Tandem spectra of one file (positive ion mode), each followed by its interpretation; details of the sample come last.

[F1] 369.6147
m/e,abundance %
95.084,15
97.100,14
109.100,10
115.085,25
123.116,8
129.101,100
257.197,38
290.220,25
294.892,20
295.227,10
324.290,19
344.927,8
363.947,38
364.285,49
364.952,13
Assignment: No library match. No confident formula. By mass alone: 115.085 C5H11N2O+, 97.100 C7H13+. Retention 6.0 min.

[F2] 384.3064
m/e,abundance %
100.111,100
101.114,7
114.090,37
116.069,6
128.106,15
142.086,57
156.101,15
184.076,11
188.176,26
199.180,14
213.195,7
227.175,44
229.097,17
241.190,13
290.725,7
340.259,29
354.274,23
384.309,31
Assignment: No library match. No confident formula. By mass alone: 116.069 C5H10NO2+, 100.111 C6H14N+. Retention 5.9 min.

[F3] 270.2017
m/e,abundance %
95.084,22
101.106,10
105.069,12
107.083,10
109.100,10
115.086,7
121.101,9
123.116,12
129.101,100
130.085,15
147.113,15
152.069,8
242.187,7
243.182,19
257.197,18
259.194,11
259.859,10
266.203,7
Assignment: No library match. No confident formula. By mass alone: 121.101 C9H13+, 101.106 C5H13N2+. Retention 6.6 min.

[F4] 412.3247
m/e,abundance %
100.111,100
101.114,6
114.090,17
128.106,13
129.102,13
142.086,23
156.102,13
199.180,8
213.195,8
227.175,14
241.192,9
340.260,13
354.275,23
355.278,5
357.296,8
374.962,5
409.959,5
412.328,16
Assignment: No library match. No confident formula. By mass alone: 100.111 C6H14N+. Retention 6.4 min.

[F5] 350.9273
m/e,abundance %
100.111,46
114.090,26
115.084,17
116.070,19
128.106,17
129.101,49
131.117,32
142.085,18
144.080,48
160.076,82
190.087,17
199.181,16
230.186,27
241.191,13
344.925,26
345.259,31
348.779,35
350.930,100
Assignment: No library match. No confident formula. By mass alone: 116.070 C5H10NO2+, 115.084 C5H11N2O+, 100.111 C6H14N+. Retention 6.0 min.

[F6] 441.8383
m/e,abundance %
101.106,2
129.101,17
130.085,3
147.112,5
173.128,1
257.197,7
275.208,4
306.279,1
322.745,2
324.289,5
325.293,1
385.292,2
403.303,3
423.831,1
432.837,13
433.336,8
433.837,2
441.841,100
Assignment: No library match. No confident formula. By mass alone: 101.106 C5H13N2+. Retention 6.7 min.

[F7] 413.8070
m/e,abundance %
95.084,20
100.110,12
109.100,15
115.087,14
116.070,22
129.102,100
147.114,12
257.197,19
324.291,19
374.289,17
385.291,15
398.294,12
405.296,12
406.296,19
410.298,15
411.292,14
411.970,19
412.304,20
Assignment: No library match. No confident formula. By mass alone: 116.070 C5H10NO2+, 115.087 C5H11N2O+, 100.110 C6H14N+. Retention 6.7 min.

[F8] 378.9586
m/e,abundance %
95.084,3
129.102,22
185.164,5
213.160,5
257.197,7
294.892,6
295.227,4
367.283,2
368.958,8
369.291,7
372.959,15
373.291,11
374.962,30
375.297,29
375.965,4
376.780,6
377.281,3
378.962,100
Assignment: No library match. No confident formula. Retention 6.3 min.

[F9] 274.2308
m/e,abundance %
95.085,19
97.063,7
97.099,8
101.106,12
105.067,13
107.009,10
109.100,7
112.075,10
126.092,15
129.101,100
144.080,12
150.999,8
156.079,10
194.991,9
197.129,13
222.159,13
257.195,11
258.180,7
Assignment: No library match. No confident formula. By mass alone: 101.106 C5H13N2+, 97.099 C7H13+. Retention 6.8 min.

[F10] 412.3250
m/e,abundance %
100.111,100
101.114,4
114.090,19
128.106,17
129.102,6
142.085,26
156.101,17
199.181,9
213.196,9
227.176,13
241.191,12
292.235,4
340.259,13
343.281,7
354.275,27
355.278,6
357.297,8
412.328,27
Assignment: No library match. No confident formula. By mass alone: 100.111 C6H14N+. Retention 6.4 min.

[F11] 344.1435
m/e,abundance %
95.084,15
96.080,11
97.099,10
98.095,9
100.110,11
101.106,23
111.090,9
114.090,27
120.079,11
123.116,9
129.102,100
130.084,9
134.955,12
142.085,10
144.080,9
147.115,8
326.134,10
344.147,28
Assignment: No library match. Formula candidates: C14H22N3O7+, score 0.51. The first would be C14H21N3O7 as [M+H]+. Assuming C14H22N3O7+: peaks explained: 326.134 C14H20N3O6+, 147.115 C11H15+, 144.080 C10H10N+, 142.085 C7H12NO2+, 130.084 C6H12NO2+, 123.116 C9H15+, 120.079 C8H10N+, 114.090 C6H12NO+, 111.090 C6H11N2+, 101.106 C5H13N2+, 100.110 C6H14N+, 98.095 C6H12N+, 97.099 C7H13+, 96.080 C6H10N+, 95.084 C7H11+. Precursor loses H2O to 326.134. Retention 7.1 min.

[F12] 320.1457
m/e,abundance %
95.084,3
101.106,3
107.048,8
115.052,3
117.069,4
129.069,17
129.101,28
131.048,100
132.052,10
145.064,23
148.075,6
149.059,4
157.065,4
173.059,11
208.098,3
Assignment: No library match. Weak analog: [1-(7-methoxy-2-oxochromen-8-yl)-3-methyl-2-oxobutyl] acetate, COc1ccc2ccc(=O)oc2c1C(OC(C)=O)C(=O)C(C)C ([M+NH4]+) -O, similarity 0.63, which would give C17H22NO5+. No confident formula. Retention 6.6 min.

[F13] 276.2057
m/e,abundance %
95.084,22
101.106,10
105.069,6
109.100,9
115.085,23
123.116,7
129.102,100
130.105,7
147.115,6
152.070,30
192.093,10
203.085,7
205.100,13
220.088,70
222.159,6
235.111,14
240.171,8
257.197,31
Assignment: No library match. No confident formula. By mass alone: 115.085 C5H11N2O+, 101.106 C5H13N2+. Retention 6.3 min.

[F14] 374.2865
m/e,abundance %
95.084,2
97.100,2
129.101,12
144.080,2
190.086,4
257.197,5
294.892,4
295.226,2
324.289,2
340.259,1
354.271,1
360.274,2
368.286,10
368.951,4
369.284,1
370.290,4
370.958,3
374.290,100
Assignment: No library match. No confident formula. By mass alone: 97.100 C7H13+. Retention 6.1 min.

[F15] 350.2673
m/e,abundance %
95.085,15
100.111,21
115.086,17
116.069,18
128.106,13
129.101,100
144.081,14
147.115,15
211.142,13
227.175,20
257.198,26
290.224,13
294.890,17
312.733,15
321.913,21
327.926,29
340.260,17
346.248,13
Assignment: Composition C21H36NO3+; not identified further. This scan alone may not settle the call. Some main peaks are unassigned, so the spectrum may be mixed. Retention 6.4 min.

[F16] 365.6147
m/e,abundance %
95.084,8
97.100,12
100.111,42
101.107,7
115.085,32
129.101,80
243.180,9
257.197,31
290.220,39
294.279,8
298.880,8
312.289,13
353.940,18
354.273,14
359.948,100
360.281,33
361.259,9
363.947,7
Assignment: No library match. No confident formula. By mass alone: 115.085 C5H11N2O+, 101.107 C5H13N2+, 100.111 C6H14N+, 97.100 C7H13+. Retention 6.1 min.

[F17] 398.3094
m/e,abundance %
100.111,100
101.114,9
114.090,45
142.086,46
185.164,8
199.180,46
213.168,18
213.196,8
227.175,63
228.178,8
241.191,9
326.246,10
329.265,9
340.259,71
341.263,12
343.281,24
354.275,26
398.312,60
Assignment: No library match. No confident formula. By mass alone: 100.111 C6H14N+. Retention 5.9 min.

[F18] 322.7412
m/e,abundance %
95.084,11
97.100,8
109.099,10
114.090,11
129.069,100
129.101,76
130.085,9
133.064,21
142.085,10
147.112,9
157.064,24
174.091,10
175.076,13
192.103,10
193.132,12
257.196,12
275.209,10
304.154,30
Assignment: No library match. No confident formula. By mass alone: 97.100 C7H13+. Retention 6.7 min.

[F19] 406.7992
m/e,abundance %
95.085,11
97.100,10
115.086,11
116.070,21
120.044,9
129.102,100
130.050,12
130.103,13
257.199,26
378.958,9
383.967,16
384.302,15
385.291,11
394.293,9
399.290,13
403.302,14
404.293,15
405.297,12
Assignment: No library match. No confident formula. By mass alone: 116.070 C5H10NO2+, 115.086 C5H11N2O+, 97.100 C7H13+. Retention 6.7 min.

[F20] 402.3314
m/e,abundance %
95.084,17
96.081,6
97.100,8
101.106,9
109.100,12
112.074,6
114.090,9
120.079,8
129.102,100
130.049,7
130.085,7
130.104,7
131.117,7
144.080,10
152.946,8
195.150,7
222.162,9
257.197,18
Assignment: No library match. No confident formula. By mass alone: 101.106 C5H13N2+, 97.100 C7H13+, 96.081 C6H10N+. Retention 6.8 min.

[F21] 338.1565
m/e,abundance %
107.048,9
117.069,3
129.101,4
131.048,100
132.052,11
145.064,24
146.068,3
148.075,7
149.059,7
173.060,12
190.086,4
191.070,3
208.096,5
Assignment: Best ion formula, uncertain: C17H24NO6+. Retention 6.6 min.
Fragment ions: 107.048 C7H7O+ | 131.048 C9H7O+ | 145.064 C10H9O+ loss of C7H15NO5 | 148.075 C9H10NO+ loss of C8H14O5 | 149.059 C9H9O2+ loss of C8H15NO4 | 173.060 C11H9O2+ loss of C6H15NO4 | 190.086 C11H12NO2+ loss of C6H12O4 | 208.096 C11H14NO3+ loss of C6H10O3

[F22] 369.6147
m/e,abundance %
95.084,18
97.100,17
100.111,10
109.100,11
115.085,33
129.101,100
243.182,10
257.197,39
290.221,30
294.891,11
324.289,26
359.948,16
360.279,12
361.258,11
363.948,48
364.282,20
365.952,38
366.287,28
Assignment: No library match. No confident formula. By mass alone: 115.085 C5H11N2O+, 100.111 C6H14N+, 97.100 C7H13+. Retention 6.2 min.

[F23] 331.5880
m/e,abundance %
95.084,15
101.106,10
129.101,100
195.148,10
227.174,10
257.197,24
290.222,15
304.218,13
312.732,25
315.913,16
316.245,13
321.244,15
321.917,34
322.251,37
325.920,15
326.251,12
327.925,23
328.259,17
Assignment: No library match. No confident formula. By mass alone: 101.106 C5H13N2+. Retention 6.4 min.

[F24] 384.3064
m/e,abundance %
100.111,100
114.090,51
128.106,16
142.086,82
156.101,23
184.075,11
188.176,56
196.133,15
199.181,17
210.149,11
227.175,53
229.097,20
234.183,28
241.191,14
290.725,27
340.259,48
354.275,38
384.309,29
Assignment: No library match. Formula candidates: C22H42NO4+, score 0.54. Assuming C22H42NO4+: fragment formulas: 210.149 C12H20NO2+, 196.133 C11H18NO2+, 156.101 C8H14NO2+, 142.086 C7H12NO2+, 128.106 C7H14NO+, 114.090 C6H12NO+, 100.111 C6H14N+. Retention 6.0 min.

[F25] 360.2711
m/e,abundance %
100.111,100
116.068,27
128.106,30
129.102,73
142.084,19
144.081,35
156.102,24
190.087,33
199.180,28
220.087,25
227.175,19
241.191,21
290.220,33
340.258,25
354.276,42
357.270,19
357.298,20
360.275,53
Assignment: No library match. No confident formula. By mass alone: 116.068 C5H10NO2+, 100.111 C6H14N+. Retention 6.0 min.

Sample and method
Sample origin: Photorhabdus or Xenorhabdus
Mass spectrometer: impact
Preparation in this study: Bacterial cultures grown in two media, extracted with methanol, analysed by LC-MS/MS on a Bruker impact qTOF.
Material: bacterial culture extract
Extract: methanol
Method: Bruker impact qTOF LC-MS/MS
Dataset: PhotoXeno Thai screen
Accession: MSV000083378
